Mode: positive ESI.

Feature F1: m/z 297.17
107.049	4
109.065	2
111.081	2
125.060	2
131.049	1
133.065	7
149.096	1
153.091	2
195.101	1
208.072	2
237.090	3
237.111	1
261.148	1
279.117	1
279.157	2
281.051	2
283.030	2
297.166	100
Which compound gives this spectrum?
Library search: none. No formula scored well. By mass alone: 149.096 C10H13O+, 125.060 C7H9O2+, 111.081 C7H11O+, 109.065 C7H9O+, 107.049 C7H7O+. Elutes at 2.2 min.

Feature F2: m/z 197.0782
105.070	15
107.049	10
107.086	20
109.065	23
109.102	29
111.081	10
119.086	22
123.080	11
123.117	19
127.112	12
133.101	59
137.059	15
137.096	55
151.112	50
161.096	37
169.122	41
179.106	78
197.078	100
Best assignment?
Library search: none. No formula scored well. By mass alone: 111.081 C7H11O+. Elutes at 2.2 min.

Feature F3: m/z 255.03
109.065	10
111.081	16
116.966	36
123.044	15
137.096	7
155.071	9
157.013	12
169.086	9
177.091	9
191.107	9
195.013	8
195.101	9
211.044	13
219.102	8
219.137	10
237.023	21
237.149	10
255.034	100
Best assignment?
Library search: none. No formula scored well. Elutes at 2.2 min.

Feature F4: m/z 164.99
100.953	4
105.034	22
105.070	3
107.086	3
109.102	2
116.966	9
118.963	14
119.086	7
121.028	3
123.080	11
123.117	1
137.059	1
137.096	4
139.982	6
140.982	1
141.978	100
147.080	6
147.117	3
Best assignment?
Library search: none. No formula scored well. Elutes at 2.2 min.

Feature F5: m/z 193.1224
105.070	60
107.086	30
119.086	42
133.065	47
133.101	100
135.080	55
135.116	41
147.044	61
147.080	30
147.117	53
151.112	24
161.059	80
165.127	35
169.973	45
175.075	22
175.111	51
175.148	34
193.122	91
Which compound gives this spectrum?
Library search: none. No formula scored well. By mass alone: 165.127 C11H17O+, 147.117 C11H15+, 135.116 C10H15+, 135.080 C9H11O+, 133.101 C10H13+, 119.086 C9H11+, 107.086 C8H11+, 105.070 C8H9+. Elutes at 2.2 min.

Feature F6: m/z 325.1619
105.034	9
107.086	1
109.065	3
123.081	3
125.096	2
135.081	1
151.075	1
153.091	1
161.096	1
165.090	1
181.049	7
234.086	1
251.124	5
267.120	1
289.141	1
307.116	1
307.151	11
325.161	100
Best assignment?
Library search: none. No formula scored well. By mass alone: 135.081 C9H11O+, 125.096 C8H13O+, 123.081 C8H11O+, 109.065 C7H9O+, 107.086 C8H11+. Elutes at 2.2 min.

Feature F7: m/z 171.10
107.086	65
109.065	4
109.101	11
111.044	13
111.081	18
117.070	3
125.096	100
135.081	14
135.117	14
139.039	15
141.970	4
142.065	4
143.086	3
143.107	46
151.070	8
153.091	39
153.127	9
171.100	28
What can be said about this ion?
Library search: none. No formula scored well. By mass alone: 143.107 C8H15O2+, 125.096 C8H13O+, 111.081 C7H11O+, 111.044 C6H7O2+, 109.101 C8H13+, 107.086 C8H11+. Elutes at 2.2 min.

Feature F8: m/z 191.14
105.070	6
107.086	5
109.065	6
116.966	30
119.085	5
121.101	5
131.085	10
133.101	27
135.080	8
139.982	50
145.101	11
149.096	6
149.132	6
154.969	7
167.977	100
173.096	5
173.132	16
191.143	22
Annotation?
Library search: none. No formula scored well. By mass alone: 149.132 C11H17+, 145.101 C11H13+, 133.101 C10H13+, 131.085 C10H11+, 121.101 C9H13+. Elutes at 2.3 min.

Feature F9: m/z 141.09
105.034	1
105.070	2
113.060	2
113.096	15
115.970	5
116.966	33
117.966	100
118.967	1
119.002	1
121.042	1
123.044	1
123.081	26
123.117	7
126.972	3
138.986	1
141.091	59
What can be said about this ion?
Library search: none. No formula scored well. By mass alone: 123.081 C8H11O+, 113.096 C7H13O+. Elutes at 2.3 min.

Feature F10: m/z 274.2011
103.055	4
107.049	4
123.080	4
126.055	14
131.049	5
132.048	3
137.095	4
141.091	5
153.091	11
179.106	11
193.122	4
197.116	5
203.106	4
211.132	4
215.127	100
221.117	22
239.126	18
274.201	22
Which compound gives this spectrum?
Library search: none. No formula scored well. Elutes at 2.2 min.

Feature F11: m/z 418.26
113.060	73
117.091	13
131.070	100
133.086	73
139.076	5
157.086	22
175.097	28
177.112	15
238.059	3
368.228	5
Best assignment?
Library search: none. No formula scored well. By mass alone: 133.086 C6H13O3+, 131.070 C6H11O3+, 117.091 C6H13O2+, 113.060 C6H9O2+. Possible markers: 133.086 (polyethylene glycol unit). Elutes at 2.2 min.

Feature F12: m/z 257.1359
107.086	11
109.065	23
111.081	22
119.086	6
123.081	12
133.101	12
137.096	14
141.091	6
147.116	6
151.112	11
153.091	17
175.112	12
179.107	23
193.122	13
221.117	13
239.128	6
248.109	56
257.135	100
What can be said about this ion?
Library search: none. No formula scored well. By mass alone: 147.116 C11H15+, 133.101 C10H13+, 119.086 C9H11+, 107.086 C8H11+. Elutes at 2.3 min.

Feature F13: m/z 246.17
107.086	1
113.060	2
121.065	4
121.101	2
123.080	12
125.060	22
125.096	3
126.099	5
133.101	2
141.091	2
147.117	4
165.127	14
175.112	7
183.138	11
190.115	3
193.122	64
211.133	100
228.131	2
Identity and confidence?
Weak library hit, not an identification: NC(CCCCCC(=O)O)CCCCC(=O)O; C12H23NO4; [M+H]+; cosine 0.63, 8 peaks. No formula scored well. Elutes at 2.3 min.

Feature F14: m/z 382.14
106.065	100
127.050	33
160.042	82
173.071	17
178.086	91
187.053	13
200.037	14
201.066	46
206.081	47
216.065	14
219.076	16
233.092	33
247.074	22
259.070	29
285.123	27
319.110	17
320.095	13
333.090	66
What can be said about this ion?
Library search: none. No formula scored well. By mass alone: 127.050 C5H7N2O2+, 106.065 C7H8N+. Elutes at 2.3 min.

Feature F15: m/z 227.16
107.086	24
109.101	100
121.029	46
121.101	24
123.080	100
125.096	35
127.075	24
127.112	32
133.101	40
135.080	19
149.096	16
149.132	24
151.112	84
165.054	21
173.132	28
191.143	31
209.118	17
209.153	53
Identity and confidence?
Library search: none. No formula scored well. Elutes at 2.2 min.

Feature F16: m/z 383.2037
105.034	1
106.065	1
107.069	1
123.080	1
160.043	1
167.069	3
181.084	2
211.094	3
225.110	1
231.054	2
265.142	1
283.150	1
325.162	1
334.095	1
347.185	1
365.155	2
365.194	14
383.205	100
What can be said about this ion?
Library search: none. No formula scored well. By mass alone: 123.080 C8H11O+, 106.065 C7H8N+. Elutes at 2.2 min.

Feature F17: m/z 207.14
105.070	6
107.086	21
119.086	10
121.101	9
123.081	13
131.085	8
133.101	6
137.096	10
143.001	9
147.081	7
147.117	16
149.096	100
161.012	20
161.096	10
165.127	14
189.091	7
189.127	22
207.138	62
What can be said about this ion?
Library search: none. No formula scored well. By mass alone: 133.101 C10H13+, 123.081 C8H11O+, 119.086 C9H11+, 107.086 C8H11+, 105.070 C8H9+. Elutes at 2.2 min.

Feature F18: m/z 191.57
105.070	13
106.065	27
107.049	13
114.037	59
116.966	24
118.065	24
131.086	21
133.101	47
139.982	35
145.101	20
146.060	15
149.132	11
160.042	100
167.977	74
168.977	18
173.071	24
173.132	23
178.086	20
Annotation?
Reads as inorganic or metal-containing ion. A better scan would help confirm this. (p = 0.78). Elutes at 2.3 min.

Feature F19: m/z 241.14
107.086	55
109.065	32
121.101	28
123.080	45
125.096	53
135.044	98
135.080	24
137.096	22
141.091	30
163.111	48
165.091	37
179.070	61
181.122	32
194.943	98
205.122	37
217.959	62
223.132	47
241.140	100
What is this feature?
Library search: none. No formula scored well. Elutes at 2.2 min.

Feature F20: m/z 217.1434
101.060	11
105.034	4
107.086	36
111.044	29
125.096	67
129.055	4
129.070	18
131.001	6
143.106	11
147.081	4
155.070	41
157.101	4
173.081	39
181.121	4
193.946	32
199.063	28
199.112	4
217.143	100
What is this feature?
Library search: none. No formula scored well. By mass alone: 143.106 C8H15O2+, 129.055 C6H9O3+, 125.096 C8H13O+, 101.060 C5H9O2+. Elutes at 2.2 min.

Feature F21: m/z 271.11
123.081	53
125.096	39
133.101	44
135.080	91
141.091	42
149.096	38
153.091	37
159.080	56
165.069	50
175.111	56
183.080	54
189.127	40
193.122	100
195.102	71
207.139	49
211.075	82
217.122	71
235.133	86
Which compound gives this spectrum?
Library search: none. No formula scored well. By mass alone: 149.096 C10H13O+, 141.091 C8H13O2+, 135.080 C9H11O+, 133.101 C10H13+, 125.096 C8H13O+, 123.081 C8H11O+. Elutes at 2.2 min.

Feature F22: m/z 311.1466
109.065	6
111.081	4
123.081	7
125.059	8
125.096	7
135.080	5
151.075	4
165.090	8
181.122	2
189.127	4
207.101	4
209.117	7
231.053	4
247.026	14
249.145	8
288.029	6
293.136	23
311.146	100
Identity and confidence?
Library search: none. No formula scored well. By mass alone: 125.096 C8H13O+, 123.081 C8H11O+, 111.081 C7H11O+, 109.065 C7H9O+. Elutes at 2.2 min.

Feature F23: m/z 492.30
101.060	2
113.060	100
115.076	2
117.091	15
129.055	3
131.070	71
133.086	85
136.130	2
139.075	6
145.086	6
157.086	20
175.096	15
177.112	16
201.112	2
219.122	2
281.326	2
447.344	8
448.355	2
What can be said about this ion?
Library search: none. No formula scored well. By mass alone: 157.086 C8H13O3+, 145.086 C7H13O3+, 133.086 C6H13O3+, 131.070 C6H11O3+, 117.091 C6H13O2+, 113.060 C6H9O2+. Possible markers: 133.086 (polyethylene glycol unit). Elutes at 2.3 min.

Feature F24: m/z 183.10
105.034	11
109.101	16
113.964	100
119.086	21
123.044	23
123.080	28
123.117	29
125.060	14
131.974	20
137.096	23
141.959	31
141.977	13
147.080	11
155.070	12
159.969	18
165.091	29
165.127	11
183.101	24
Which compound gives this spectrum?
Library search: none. No formula scored well. By mass alone: 155.070 C8H11O3+, 137.096 C9H13O+, 125.060 C7H9O2+, 123.117 C9H15+, 123.080 C8H11O+, 123.044 C7H7O2+, 119.086 C9H11+, 109.101 C8H13+. Elutes at 2.2 min.

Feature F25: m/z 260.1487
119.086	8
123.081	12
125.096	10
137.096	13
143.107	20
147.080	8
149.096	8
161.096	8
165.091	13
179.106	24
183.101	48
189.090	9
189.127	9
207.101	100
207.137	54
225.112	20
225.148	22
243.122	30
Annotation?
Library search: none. No formula scored well. By mass alone: 143.107 C8H15O2+, 137.096 C9H13O+, 123.081 C8H11O+, 119.086 C9H11+. Elutes at 2.3 min.

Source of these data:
Listed for the study as a whole: Homo sapiens, Felis catus
Acquired on: qExactive
Study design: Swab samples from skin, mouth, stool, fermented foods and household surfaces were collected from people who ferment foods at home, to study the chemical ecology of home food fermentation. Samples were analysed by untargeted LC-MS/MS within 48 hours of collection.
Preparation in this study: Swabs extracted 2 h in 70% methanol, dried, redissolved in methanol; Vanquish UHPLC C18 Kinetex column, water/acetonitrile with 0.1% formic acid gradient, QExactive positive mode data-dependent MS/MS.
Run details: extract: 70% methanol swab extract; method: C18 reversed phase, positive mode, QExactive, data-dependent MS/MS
Data set: Fermentation Festival Samples GNPS
Keywords: Fermentation
